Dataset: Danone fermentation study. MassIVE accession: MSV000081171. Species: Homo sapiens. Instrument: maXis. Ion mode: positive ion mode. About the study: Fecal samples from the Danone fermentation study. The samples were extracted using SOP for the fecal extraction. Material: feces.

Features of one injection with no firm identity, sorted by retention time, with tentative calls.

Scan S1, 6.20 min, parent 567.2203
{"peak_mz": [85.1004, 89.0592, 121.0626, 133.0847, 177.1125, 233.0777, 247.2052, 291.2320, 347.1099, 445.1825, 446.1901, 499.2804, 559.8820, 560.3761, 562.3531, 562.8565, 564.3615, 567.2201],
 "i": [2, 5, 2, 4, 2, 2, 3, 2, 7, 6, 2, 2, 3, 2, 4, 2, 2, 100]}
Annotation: [M+Na]+ of C29H36O10; best candidate, uncertain: 10-Deacetylbaccatin III, CC(=O)OC12COC1CC(O)C1(C)C(=O)C(O)C3=C(C)C(O)CC(O)(C(OC(=O)c4ccccc4)C21)C3(C)C. (p = 0.52).
Candidates for C29H36O10 [M+Na]+, with the chance of each: 10-Deacetylbaccatin III, CC(=O)OC12COC1CC(O)C1(C)C(=O)C(O)C3=C(C)C(O)CC(O)(C(OC(=O)c4ccccc4)C21)C3(C)C: 0.52; C=C(C)C12OC3(C)OC1C1C(O)C(C)(O)C(O)C4(O)C(O)C(C)=CC4C1(O3)C(C)C2OC(=O)c1ccccc1: 0.05; other: 0.43
Peak formulas, by exact mass: m/z 85.1004 C6H13+; m/z 89.0592 C4H9O2+; m/z 121.0626 C6H10NaO+; m/z 133.0847 C6H13O3+; m/z 177.1125 C8H17O4+; m/z 233.0777 C11H14NaO4+; m/z 247.2052 C17H27O+; m/z 291.2320 C19H31O2+; m/z 567.2201 C29H36NaO10+ (precursor)

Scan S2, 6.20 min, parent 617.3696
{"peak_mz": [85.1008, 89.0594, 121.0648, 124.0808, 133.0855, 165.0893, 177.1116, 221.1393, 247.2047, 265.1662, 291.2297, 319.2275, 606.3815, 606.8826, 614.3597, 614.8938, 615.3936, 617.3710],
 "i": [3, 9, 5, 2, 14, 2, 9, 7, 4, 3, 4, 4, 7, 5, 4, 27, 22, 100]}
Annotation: By mass alone: 121.0648 C8H9O+, 89.0594 C4H9O2+, 85.1008 C6H13+.

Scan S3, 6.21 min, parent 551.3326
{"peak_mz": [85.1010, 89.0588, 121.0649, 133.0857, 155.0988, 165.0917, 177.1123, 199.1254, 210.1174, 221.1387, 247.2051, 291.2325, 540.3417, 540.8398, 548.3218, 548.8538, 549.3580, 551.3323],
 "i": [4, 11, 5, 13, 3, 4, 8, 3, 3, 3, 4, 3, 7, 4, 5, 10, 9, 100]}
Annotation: By mass alone: 121.0649 C8H9O+, 89.0588 C4H9O2+, 85.1010 C6H13+.

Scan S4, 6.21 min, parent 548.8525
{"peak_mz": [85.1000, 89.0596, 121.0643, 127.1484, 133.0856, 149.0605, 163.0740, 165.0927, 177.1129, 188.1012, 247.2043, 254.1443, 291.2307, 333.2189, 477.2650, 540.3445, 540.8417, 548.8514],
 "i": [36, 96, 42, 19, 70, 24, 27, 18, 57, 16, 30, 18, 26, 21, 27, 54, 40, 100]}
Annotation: By mass alone: 127.1484 C9H19+, 89.0596 C4H9O2+.

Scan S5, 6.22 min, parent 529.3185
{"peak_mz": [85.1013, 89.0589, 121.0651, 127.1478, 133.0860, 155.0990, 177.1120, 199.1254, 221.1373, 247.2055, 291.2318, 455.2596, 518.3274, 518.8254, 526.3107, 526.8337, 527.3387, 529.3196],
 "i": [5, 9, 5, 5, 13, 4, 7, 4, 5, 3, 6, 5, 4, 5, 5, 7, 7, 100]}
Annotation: By mass alone: 133.0860 C6H13O3+, 127.1478 C9H19+, 121.0651 C8H9O+, 89.0589 C4H9O2+, 85.1013 C6H13+.

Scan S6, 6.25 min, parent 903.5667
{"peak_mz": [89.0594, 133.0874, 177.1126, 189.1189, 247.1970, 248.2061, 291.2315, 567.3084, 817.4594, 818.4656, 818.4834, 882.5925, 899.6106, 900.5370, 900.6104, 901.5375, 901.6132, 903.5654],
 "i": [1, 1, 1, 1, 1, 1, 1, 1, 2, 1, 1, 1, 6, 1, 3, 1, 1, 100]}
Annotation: Best ion formula, uncertain: C45H84NaO16+. This ion alone may not settle the call.

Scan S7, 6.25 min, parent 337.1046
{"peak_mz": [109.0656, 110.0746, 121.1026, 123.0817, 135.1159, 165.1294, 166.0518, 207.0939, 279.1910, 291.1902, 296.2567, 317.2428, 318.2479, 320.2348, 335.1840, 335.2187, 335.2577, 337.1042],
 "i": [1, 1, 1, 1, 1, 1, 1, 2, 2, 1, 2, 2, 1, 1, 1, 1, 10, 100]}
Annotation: The ion is C18H18NaO5+. This ion alone may not settle the call.

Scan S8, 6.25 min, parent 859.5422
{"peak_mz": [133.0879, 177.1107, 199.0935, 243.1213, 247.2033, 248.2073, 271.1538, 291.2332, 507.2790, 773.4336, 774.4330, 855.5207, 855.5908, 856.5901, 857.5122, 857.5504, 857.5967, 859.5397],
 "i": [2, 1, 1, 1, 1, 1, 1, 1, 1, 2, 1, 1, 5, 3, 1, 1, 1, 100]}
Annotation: Best ion formula, uncertain: C43H80NaO15+. This ion alone may not settle the call.

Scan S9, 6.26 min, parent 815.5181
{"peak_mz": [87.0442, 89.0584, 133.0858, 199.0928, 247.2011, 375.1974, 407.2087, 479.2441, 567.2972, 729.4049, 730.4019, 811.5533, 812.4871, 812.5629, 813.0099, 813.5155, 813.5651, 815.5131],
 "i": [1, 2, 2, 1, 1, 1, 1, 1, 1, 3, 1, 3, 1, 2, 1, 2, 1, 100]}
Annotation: By mass alone: 133.0858 C6H13O3+, 87.0442 C4H7O2+.

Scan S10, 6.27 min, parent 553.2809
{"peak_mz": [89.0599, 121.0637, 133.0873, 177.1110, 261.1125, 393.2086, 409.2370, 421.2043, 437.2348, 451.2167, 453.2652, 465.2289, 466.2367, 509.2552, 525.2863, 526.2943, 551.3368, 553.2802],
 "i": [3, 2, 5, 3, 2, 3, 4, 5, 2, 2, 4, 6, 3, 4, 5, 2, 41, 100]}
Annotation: Losses from the precursor: CO to 525.2863. By mass alone: 89.0599 C4H9O2+.

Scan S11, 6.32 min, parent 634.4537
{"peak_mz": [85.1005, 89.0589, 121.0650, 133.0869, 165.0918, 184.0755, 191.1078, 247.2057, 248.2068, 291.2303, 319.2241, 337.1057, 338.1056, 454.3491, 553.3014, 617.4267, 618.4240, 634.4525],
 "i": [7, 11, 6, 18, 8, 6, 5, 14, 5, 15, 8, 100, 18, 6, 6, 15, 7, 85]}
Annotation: Best ion formula, uncertain: C33H64NO10+. A better scan would help confirm this.

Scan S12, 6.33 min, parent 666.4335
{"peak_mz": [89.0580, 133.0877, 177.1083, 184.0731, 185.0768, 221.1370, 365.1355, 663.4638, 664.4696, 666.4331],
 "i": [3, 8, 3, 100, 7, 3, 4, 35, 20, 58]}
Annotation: Probably PC 25:1;O2, C33H64NO10P, as [M+H]+. A better scan would help confirm this. (p = 0.77).
Peak formulas, by exact mass: m/z 184.0731 C5H15NO4P+; m/z 666.4331 C33H65NO10P+ (precursor)

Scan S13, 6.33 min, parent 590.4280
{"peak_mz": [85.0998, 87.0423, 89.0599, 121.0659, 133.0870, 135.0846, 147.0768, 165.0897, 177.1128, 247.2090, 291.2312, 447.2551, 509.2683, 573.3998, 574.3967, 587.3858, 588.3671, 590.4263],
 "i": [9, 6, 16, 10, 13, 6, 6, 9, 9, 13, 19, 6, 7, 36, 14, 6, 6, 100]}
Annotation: Best ion formula, uncertain: C31H60NO9+.

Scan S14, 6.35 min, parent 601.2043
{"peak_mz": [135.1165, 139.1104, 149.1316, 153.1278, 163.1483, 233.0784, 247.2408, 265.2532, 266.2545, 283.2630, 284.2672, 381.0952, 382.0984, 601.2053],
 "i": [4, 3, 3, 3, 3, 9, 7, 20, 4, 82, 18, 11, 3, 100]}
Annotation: Best ion formula, uncertain: C32H34NaO10+. A better scan would help confirm this.

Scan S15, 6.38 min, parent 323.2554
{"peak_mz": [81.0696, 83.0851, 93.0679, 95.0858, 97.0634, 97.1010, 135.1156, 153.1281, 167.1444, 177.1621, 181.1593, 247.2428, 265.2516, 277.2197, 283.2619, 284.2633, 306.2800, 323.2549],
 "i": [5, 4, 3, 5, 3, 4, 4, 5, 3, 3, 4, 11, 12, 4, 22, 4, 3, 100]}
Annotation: Best ion formula, uncertain: C18H36NaO3+. (p = 0.85).
Peak formulas, by exact mass: m/z 81.0696 C6H9+; m/z 83.0851 C6H11+; m/z 95.0858 C7H11+; m/z 97.1010 C7H13+; m/z 135.1156 C10H15+; m/z 181.1593 C12H21O+; m/z 247.2428 C18H31+; m/z 265.2516 C18H33O+; m/z 283.2619 C18H35O2+; m/z 323.2549 C18H36NaO3+ (precursor)

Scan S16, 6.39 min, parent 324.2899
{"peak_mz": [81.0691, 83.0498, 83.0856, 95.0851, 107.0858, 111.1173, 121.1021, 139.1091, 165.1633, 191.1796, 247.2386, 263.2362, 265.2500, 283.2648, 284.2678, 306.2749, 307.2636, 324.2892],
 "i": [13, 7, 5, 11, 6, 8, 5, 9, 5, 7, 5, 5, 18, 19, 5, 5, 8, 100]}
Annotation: The ion is C20H38NO2+.

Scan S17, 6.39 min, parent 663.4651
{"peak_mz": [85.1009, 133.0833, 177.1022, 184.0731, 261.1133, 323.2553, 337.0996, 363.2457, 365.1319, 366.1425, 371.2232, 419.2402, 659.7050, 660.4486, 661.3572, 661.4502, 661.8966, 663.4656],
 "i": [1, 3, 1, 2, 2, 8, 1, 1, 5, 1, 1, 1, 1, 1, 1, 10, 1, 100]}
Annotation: Best ion formula, uncertain: C33H68NaO11+. This ion alone may not settle the call.

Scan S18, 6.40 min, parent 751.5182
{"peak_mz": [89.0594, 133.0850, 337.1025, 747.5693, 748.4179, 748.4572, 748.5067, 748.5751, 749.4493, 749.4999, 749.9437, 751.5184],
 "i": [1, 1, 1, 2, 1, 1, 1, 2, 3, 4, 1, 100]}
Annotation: Best ion formula, uncertain: C37H76NaO13+. This ion alone may not settle the call.

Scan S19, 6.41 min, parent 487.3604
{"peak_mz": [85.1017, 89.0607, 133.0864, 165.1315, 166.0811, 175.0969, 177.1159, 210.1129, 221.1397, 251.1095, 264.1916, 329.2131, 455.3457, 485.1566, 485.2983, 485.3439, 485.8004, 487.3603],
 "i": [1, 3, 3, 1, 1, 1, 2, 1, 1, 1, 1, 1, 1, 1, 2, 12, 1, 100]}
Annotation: Best ion formula, uncertain: C25H52NaO7+. This ion alone may not settle the call.

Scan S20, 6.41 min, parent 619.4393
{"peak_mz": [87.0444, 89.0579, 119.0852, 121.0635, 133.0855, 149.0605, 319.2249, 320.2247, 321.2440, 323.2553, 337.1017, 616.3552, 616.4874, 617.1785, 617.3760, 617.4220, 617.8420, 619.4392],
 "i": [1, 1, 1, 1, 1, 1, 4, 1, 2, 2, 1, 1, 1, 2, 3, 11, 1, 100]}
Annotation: Best ion formula, uncertain: C31H64NaO10+. This ion alone may not settle the call.

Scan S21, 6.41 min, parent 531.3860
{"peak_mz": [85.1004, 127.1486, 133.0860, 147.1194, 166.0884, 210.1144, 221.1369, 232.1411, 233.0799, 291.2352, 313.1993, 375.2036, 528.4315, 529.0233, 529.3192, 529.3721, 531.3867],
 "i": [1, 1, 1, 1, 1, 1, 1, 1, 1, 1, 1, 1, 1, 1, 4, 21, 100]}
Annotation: Best ion formula, uncertain: C27H56NaO8+. This ion alone may not settle the call.

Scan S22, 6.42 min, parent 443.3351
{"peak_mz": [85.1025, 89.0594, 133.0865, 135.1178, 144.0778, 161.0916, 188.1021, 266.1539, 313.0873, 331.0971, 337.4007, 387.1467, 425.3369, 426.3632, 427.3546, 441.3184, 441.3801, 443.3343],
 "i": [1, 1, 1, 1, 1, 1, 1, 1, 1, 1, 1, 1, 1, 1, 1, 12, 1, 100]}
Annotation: By mass alone: 161.0916 C6H13N2O3+, 133.0865 C6H13O3+, 89.0594 C4H9O2+. Formula candidates: C25H47O6+ (score 0.09, explains 31%).

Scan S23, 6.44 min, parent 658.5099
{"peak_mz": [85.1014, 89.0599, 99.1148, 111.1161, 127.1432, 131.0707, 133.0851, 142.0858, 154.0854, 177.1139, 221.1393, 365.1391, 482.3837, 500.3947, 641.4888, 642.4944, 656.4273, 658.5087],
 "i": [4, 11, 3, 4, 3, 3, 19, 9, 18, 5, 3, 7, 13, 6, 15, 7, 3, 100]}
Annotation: Best ion formula, uncertain: C33H72NO11+.

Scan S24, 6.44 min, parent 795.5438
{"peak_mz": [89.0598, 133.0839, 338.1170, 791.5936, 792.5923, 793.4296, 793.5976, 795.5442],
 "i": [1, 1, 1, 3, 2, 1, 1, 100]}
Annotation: Best ion formula, uncertain: C39H80NaO14+. This ion alone may not settle the call.

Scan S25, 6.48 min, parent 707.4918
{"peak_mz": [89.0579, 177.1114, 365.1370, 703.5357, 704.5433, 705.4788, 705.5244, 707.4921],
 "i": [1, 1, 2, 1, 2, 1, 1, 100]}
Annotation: Best ion formula, uncertain: C35H72NaO12+. This ion alone may not settle the call.
